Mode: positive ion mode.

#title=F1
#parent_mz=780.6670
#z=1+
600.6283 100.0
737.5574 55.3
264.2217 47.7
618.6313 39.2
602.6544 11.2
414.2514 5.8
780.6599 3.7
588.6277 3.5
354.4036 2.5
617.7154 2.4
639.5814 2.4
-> Composition C47H90NO7+; not identified further. A better scan would help confirm this. Retention time: 3739 s.

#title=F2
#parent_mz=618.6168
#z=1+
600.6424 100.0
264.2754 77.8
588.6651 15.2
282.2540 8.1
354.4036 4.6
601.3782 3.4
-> Composition C41H80NO2+; not identified further. A better scan would help confirm this. Much of the strong signal is not assigned to this ion. Retention time: 3744 s.

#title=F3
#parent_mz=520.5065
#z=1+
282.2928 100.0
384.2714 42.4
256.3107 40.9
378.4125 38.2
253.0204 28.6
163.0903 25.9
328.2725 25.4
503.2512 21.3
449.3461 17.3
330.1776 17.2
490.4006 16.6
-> Tentative composition C34H66NO2+. A better scan would help confirm this. Retention time: 3745 s.

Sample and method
Organism: Mus musculus
Acquired on: LTQ Orbitrap Velos
Method: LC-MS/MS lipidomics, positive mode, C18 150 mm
Strain: C57BL/6J
Treatment: West Nile virus E218A mutant
Time: 6 days
Material: brain cortex
Extract: MPLEx chloroform/methanol, lipid phase
Study: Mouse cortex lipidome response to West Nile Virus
Tags: omics, lipidomics, WNV
